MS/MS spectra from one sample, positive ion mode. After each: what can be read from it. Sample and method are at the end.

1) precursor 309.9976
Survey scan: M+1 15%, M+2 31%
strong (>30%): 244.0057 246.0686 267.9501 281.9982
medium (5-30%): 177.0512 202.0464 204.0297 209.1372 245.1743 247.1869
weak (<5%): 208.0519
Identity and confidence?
Likely inorganic or metal-containing ion. A better scan would help confirm this. Confidence 0.78. Eluted at 4.2 min. Energy setting: 35.

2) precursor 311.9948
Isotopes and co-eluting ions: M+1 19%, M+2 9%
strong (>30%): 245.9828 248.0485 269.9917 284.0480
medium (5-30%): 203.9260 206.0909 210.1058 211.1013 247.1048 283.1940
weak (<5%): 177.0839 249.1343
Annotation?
Likely metal adduct ion. A better scan would help confirm this. Confidence 0.69. Eluted at 4.2 min. Energy setting: 35.

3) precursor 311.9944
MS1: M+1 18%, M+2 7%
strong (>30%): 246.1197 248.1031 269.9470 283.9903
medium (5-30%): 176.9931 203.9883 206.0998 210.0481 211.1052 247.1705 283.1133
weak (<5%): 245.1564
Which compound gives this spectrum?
Likely metal adduct ion. A better scan would help confirm this. Confidence 0.69. Eluted at 4.3 min. Energy setting: 35.

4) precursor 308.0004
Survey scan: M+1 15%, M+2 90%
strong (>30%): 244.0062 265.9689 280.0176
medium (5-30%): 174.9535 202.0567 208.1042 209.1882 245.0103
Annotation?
Likely inorganic or metal-containing ion. A better scan would help confirm this. Confidence 0.78. Eluted at 4.3 min. Energy setting: 35.

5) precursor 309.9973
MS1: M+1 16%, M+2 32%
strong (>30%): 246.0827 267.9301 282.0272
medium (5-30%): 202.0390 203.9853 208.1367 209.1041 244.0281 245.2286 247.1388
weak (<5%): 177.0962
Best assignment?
Likely inorganic or metal-containing ion. A better scan would help confirm this. Confidence 0.78. Eluted at 4.3 min. Energy setting: 35.

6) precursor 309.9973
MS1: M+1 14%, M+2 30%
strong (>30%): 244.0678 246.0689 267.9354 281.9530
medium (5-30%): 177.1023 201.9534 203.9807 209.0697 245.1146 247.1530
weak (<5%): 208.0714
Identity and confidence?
Likely inorganic or metal-containing ion. A better scan would help confirm this. Confidence 0.78. Eluted at 4.3 min. Energy setting: 35.

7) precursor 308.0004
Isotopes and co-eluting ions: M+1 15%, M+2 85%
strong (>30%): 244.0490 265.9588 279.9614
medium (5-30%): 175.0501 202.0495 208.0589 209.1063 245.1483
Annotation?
Likely inorganic or metal-containing ion. A better scan would help confirm this. Confidence 0.78. Eluted at 4.3 min. Energy setting: 35.

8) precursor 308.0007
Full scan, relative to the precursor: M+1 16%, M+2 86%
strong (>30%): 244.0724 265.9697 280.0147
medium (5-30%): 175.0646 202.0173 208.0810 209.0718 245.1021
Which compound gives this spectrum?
Likely inorganic or metal-containing ion. A better scan would help confirm this. Confidence 0.78. Eluted at 4.2 min. Energy setting: 35.

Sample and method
Species named by the depositors: Brassica oleracea var. capitata
Instrument: LTQ-FT (Thermo Fisher Scientific)
Sample: cultivar: Satsuki Jouou; tissue: leaf; organism: Brassica oleracea var. capitata
Project: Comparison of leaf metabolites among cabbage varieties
